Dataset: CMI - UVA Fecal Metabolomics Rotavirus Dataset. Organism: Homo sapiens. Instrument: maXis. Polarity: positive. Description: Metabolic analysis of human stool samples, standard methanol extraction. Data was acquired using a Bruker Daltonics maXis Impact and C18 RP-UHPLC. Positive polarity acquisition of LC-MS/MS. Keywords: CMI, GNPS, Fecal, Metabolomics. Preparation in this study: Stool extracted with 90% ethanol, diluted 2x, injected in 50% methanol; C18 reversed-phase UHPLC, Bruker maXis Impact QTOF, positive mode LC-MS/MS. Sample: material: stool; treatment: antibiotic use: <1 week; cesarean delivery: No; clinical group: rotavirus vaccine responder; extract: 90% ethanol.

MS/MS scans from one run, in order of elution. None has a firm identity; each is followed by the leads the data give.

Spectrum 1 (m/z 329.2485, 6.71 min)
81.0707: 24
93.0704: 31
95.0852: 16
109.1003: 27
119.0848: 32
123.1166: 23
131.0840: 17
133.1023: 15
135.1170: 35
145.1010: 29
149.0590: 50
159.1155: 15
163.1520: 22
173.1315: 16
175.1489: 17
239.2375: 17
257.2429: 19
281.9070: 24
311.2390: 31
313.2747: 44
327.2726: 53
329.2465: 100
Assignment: Ion formula C22H33O2+; adduct and structure open.

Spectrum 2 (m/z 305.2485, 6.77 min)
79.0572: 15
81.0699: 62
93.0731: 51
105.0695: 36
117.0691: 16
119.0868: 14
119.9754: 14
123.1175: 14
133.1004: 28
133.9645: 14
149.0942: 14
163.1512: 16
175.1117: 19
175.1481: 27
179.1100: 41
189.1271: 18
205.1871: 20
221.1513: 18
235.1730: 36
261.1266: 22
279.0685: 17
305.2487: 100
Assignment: Ion formula C20H33O2+; adduct and structure open. Much of the strong signal is not assigned to this ion.

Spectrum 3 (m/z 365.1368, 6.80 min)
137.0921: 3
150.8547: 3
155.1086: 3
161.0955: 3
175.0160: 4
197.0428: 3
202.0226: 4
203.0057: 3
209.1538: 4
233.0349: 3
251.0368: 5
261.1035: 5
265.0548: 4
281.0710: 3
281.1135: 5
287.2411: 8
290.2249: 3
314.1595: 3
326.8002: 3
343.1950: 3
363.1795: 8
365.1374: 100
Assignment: Ion formula probably C20H22NaO5+. A better scan would help confirm this.

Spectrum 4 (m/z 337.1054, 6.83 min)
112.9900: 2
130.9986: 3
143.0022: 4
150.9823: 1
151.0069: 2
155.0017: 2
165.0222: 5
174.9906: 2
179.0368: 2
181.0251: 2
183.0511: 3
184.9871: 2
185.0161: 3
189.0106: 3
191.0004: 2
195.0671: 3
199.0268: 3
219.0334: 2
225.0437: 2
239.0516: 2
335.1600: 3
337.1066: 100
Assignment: Ion formula probably C18H18NaO5+. A better scan would help confirm this.

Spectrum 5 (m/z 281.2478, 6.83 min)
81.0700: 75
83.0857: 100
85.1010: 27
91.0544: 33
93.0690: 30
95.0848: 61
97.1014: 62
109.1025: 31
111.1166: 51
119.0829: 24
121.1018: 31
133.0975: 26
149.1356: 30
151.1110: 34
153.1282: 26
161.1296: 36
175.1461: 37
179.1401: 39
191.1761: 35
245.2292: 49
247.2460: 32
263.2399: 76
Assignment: Ion formula C18H33O2+; adduct and structure open.

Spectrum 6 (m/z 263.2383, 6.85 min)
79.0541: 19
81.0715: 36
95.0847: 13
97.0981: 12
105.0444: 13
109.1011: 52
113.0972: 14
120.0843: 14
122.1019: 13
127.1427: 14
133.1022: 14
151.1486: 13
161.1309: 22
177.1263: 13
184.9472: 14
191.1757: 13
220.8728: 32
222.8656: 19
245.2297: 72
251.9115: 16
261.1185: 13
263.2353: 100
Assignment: Small ions: 151.1486 C11H19+, 133.1022 C10H13+, 109.1011 C8H13+, 79.0541 C6H7+. No confident formula. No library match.

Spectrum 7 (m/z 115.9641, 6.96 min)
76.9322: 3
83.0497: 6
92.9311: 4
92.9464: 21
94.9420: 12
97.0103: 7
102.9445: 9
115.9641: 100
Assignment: Reads as inorganic or metal-containing ion.

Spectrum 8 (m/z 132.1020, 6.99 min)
84.9954: 2
86.0963: 100 <C5H12N+ (CH2O2 lost)>
87.1001: 5
88.0410: 3
97.0083: 4
98.0069: 3
107.0141: 4
109.0177: 4
110.0166: 2
111.0187: 2
115.9632: 10
126.9265: 2
128.9261: 2
132.1025: 34 <precursor>
Assignment: Tentatively Leucine, CC(C)CC(N)C(=O)O or a related isomer (C6H13NO2, [M+H]+).
Ranked candidates for C6H13NO2 [M+H]+: 52% Leucine, CC(C)CC(N)C(=O)O; 7% Isoleucine, CCC(C)C(N)C(=O)O; 41% not listed

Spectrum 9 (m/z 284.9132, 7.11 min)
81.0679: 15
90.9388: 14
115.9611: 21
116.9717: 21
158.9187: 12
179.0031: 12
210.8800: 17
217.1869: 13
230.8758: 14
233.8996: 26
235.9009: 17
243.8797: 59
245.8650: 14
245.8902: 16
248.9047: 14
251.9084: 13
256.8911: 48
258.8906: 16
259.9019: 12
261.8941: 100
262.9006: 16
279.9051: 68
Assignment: Reads as inorganic or metal-containing ion.

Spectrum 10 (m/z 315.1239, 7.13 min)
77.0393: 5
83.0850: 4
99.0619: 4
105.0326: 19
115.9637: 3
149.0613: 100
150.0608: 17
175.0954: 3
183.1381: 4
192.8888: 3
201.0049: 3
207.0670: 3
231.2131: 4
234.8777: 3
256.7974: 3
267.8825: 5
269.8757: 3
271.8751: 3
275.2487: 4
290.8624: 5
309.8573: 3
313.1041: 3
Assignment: Ion formula C18H19O5+; adduct and structure open. A better scan would help confirm this. Much of the strong signal is not assigned to this ion.

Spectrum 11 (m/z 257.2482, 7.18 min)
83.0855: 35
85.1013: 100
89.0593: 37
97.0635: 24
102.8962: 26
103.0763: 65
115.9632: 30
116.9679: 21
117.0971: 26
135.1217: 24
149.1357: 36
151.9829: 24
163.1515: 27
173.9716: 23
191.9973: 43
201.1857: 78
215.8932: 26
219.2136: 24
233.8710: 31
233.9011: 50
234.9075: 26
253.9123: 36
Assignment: Mass differences fit C4H8 to 201.1857. Small ions: 89.0593 C4H9O2+, 85.1013 C6H13+, 83.0855 C6H11+. No confident formula. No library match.

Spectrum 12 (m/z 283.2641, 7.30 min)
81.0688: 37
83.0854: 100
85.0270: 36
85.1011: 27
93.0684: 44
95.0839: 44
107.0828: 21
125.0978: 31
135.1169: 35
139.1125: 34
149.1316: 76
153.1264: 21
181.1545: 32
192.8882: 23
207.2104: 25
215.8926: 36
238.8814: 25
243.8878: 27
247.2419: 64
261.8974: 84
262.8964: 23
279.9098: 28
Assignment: Ion formula C18H35O2+; adduct and structure open. Possibly formed in the source.

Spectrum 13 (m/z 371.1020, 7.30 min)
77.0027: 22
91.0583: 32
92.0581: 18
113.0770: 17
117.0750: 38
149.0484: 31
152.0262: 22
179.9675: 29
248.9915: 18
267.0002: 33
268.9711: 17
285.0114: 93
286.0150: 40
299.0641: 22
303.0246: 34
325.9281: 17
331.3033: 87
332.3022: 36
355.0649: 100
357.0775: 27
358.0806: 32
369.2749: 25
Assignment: Reads as siloxane background ion. A better scan would help confirm this.

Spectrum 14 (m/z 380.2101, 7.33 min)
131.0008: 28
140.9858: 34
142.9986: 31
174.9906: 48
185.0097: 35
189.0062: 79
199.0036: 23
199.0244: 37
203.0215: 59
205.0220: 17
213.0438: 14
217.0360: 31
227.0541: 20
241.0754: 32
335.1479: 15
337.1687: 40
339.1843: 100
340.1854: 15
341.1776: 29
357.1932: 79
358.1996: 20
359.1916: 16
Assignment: Reads as metal adduct ion.

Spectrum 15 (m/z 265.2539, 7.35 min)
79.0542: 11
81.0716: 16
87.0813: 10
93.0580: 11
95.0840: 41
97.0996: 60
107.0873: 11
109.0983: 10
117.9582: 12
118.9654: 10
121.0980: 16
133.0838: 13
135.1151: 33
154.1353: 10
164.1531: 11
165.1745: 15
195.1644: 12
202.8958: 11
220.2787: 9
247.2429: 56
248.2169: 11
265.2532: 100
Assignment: Ion formula C18H33O+; adduct and structure open. Possibly formed in the source. Much of the strong signal is not assigned to this ion.

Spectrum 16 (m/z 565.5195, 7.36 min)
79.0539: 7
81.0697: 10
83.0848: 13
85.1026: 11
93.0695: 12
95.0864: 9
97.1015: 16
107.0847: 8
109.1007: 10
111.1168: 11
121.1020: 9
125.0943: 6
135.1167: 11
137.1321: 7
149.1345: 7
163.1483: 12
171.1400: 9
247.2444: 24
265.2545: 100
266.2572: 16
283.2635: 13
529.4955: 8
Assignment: Ion formula C36H69O4+; adduct and structure open.

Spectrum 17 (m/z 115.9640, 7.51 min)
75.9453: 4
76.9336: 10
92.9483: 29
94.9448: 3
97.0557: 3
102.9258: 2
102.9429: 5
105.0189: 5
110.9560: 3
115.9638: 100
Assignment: Reads as inorganic or metal-containing ion.

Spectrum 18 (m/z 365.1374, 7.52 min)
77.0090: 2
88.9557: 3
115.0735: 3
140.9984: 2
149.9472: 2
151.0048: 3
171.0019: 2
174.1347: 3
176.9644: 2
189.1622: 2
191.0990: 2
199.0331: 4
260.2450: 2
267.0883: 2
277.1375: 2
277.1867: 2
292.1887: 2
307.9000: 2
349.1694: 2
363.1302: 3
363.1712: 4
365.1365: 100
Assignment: Ion formula probably C20H22NaO5+. A better scan would help confirm this.

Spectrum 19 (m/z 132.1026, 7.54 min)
85.9470: 3
86.0966: 100 <C5H12N+ (CH2O2 lost)>
92.0040: 3
97.0098: 18
98.0081: 3
100.0117: 6
106.0157: 8
109.0203: 3
110.0163: 3
111.0224: 3
114.0896: 2
115.9628: 12
116.9690: 2
132.1009: 24 <precursor>
Assignment: Tentatively Leucine, CC(C)CC(N)C(=O)O or a related isomer (C6H13NO2, [M+H]+). Likely class: Carboxylic acids and derivatives.
Ranked candidates for C6H13NO2 [M+H]+: 52% Leucine, CC(C)CC(N)C(=O)O; 7% Isoleucine, CCC(C)C(N)C(=O)O; 41% not listed

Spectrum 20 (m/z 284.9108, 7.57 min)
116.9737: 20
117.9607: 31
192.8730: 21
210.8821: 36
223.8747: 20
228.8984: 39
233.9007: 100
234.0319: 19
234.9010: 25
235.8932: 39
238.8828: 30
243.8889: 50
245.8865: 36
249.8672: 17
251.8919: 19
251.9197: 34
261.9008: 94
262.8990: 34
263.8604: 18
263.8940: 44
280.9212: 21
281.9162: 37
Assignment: Reads as inorganic or metal-containing ion.

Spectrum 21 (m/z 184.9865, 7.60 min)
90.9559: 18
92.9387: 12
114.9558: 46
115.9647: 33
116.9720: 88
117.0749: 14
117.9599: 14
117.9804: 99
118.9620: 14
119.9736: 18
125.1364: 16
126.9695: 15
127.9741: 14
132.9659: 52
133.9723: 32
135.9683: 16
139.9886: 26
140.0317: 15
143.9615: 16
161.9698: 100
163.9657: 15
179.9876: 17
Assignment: Reads as inorganic or metal-containing ion.

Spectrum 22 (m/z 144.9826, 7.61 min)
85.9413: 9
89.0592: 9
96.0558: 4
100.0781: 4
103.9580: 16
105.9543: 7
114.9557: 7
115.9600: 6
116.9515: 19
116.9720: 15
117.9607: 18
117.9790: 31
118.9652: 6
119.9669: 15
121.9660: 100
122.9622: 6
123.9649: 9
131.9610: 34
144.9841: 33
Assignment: Reads as inorganic or metal-containing ion. A better scan would help confirm this.
